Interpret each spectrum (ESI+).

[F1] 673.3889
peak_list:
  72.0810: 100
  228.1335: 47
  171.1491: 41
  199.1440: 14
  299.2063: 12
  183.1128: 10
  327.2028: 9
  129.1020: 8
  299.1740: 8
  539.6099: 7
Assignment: Small ions: 171.1491 C9H19N2O+, 129.1020 C6H13N2O+, 72.0810 C4H10N+. No confident formula. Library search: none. Retention 2.2 min.

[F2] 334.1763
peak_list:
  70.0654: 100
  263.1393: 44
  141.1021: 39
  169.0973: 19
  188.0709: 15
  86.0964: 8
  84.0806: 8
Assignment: Likely Ala-Pro-Phe, CC(N)C(=O)N1CCCC1C(=O)NC(Cc1ccccc1)C(=O)O or a close isomer (C17H23N3O4, [M+H]+). Likely class: Polypeptides. Estimated probability 0.75. Retention 2.3 min.
Chance of each structure for C17H23N3O4 [M+H]+: 0.75 Ala-Pro-Phe, CC(N)C(=O)N1CCCC1C(=O)NC(Cc1ccccc1)C(=O)O | 0.25 something else
Assigned peaks: m/z 70.0654 C4H8N+ | m/z 84.0806 C5H10N+ | m/z 86.0964 C5H12N+ | m/z 141.1021 C7H13N2O+ | m/z 169.0973 C8H13N2O2+ | m/z 188.0709 C11H10NO2+ | m/z 263.1393 C14H19N2O3+ (loss of C3H5NO)

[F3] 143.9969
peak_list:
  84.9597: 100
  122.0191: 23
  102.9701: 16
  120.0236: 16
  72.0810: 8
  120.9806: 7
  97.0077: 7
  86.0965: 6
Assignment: No confident formula. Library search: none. Retention 2.1 min.

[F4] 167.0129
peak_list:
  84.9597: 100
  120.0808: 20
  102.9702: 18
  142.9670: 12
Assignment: Probably not a sample metabolite as such: calcium adduct ion, CaC5H7N2O2+. Estimated probability 0.86. Retention 2.2 min.

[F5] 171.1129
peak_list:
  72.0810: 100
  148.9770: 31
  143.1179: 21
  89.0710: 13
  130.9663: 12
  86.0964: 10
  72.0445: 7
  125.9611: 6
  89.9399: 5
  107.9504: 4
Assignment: C8H15N2O2+; most likely C8H14N2O2 as [M+H]+. No structure assigned. Estimated probability 0.71. Retention 2.2 min.
Chance of each structure for C8H14N2O2 [M+H]+: 0.09 2-methyl-5-propan-2-yl-2,5-dihydropyrazine-3,6-diol, CC1N=C(O)C(C(C)C)N=C1O | 0.04 3-(2-methylpropyl)piperazine-2,5-dione, CC(C)CC1NC(=O)CNC1=O | 0.87 something else
Assigned peaks: m/z 72.0445 C3H6NO+ (loss of C5H9NO) | m/z 72.0810 C4H10N+ (loss of C4H5NO2) | m/z 86.0964 C5H12N+ (loss of C3H3NO2) | m/z 89.0710 C3H9N2O+ (loss of C5H6O) | m/z 143.1179 C7H15N2O+ (loss of CO)

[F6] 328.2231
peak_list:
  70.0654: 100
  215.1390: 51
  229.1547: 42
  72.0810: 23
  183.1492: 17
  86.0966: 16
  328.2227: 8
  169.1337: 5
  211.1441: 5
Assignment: [M+H]+ of C16H29N3O4; a weak lead is Diprotin B, CC(C)CC(NC(=O)C1CCCN1C(=O)C(N)C(C)C)C(=O)O or something close to it. Likely class: Carboxylic acids and derivatives. Estimated probability 0.52. Retention 2.2 min.
Chance of each structure for C16H29N3O4 [M+H]+: 0.30 Diprotin B, CC(C)CC(NC(=O)C1CCCN1C(=O)C(N)C(C)C)C(=O)O | 0.11 CCC(C)C(NC(=O)C1CCCN1C(=O)C(N)C(C)C)C(=O)O | 0.59 something else
Assigned peaks: m/z 70.0654 C4H8N+ | m/z 72.0810 C4H10N+ | m/z 86.0966 C5H12N+ | m/z 169.1337 C9H17N2O+ | m/z 183.1492 C10H19N2O+ | m/z 211.1441 C11H19N2O2+ | m/z 215.1390 C10H19N2O3+ | m/z 229.1547 C11H21N2O3+ (loss of C5H9NO) | m/z 328.2227 precursor

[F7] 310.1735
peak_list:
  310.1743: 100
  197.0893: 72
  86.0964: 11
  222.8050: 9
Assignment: Tentative composition C13H25N3NaO4+. Estimated probability 0.90. Retention 2.1 min.
Chance of each structure for C13H25N3O4 [M+Na]+: 0.09 Ile-Val-Gly, CCC(C)C(N)C(=O)NC(C(=O)NCC(=O)O)C(C)C | 0.07 CCNC(=O)CCC(NC(=O)C(N)C(C)CC)C(=O)O | 0.03 CCC(NC(=O)C(N)C(C)CC)C(=O)NC(C)C(=O)O (in silico) | 0.81 something else
Assigned peaks: m/z 86.0964 C5H12N+ | m/z 197.0893 C7H14N2NaO3+ | m/z 310.1743 precursor

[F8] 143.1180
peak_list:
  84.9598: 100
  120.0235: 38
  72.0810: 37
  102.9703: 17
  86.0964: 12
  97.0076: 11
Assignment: Tentative composition C7H15N2O+. This scan alone may not settle the call. Some main peaks are unassigned, so the spectrum may be mixed. Retention 2.1 min.

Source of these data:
Organism: Rattus norvegicus
Mass spectrometer: Q Exactive
Study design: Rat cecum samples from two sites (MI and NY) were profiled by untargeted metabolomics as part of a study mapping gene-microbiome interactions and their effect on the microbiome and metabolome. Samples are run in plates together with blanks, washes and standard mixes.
Sample: extract: 50% MeOH; setting: site NY; method: C18 reverse phase, positive mode, Q Exactive; material: cecum
Dataset: CMI - SEED - Cecum Metabolomics
